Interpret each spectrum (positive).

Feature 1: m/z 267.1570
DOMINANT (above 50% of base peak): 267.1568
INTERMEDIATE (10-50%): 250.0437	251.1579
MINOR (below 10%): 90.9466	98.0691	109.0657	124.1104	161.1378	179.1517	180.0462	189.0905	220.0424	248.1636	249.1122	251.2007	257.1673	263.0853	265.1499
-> Best ion formula, uncertain: C15H23O4+. This scan alone may not settle the call. tR 251 s.

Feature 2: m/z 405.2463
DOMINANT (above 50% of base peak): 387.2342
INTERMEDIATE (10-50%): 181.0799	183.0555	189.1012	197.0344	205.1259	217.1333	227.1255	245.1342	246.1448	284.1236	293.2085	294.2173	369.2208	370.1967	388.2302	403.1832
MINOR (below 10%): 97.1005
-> Likely cobiprostone, CCC(C)CC(F)(F)C1(O)CCC2C(CC(=O)C2CCCCCCC(=O)O)O1 (C21H34F2O5, [M+H]+). tR 252 s.
Annotated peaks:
387.2342 C21H33F2O4+
369.2208 C21H31F2O3+
245.1342 C13H19F2O2+
205.1259 C10H18FO3+
97.1005 C7H13+
Structure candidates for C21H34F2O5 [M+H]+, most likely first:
cobiprostone, CCC(C)CC(F)(F)C1(O)CCC2C(CC(=O)C2CCCCCCC(=O)O)O1 0.83
none of these 0.17

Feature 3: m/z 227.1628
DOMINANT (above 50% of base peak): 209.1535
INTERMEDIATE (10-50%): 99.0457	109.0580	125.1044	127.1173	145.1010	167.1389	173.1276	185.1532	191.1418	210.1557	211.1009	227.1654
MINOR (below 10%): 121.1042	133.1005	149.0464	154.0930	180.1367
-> Best ion formula, uncertain: C13H23O3+. tR 254 s.
Annotated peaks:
227.1654 C13H23O3+ precursor
209.1535 C13H21O2+
191.1418 C13H19O+
185.1532 C11H21O2+
145.1010 C11H13+
133.1005 C10H13+
99.0457 C5H7O2+

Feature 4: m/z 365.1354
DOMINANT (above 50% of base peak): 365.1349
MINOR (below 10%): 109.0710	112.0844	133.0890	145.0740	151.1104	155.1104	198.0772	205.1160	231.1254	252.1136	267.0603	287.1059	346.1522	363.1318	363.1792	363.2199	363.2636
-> The ion is C20H22NaO5+. This ion alone may not settle the call. tR 255 s.

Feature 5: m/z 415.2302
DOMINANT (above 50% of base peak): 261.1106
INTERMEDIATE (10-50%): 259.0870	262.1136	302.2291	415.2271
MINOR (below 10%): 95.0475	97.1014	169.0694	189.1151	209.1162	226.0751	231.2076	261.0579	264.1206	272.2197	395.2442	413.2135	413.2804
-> Best ion formula, uncertain: C21H35O8+. This ion alone may not settle the call. Some main peaks are unassigned, so the spectrum may be mixed. tR 258 s.

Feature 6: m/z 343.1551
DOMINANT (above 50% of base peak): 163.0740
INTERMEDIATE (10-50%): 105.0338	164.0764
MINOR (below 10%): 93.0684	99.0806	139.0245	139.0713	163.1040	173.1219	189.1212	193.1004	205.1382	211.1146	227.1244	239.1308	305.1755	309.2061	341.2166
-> [M+H]+ of C20H22O5; best candidate, uncertain: Di(propylene glycol) dibenzoate, CC(COCC(C)OC(=O)c1ccccc1)OC(=O)c1ccccc1. This scan alone may not settle the call. tR 260 s.
Annotated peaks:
163.0740 C10H11O2+
105.0338 C7H5O+
Structure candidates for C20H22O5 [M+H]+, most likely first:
Di(propylene glycol) dibenzoate, CC(COCC(C)OC(=O)c1ccccc1)OC(=O)c1ccccc1 0.59
2-(2-benzoyloxypropoxy)propyl benzoate, CC(COC(=O)c1ccccc1)OCC(C)OC(=O)c1ccccc1 0.09
3-(3-benzoyloxypropoxy)propyl benzoate, O=C(OCCCOCCCOC(=O)c1ccccc1)c1ccccc1 0.05
none of these 0.27

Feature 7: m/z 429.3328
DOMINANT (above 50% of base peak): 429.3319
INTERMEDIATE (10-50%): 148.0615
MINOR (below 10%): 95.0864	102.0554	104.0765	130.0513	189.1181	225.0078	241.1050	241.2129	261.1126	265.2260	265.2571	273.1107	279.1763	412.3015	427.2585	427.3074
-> Best ion formula, uncertain: C23H45N2O5+. This scan alone may not settle the call. tR 261 s.
Annotated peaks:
429.3319 C23H45N2O5+ precursor
412.3015 C23H42NO5+
265.2260 C16H29N2O+
148.0615 C5H10NO4+
130.0513 C5H8NO3+
102.0554 C4H8NO2+
95.0864 C7H11+

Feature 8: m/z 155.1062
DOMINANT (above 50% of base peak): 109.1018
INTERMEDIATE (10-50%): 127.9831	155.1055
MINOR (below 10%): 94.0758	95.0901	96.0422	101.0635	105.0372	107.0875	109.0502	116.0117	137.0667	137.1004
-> Likely formula C9H14O2 ([M+H]+, ion C9H15O2+). This scan alone may not settle the call. tR 262 s.
Annotated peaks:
155.1055 C9H15O2+ precursor
109.1018 C8H13+
Structure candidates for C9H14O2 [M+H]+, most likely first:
2-nonen-4-olide, CCCCCC1C=CC(=O)O1 0.39
2-butan-2-yl-2,3-dihydropyran-6-one, CCC(C)C1CC=CC(=O)O1 0.05
2-butyl-3-methyl-2H-furan-5-one, CCCCC1OC(=O)C=C1C 0.03
none of these 0.53

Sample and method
Organism: Homo sapiens
Acquired on: maXis
Study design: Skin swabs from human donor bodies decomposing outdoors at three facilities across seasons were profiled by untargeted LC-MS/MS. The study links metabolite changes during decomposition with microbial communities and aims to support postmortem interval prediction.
Sample metadata: clinical group: deceased; material: skin swab; method: reverse phase C18, positive ESI, maXis II; extract: 80% methanol; treatment: decomposition of donor body outdoors
Dataset: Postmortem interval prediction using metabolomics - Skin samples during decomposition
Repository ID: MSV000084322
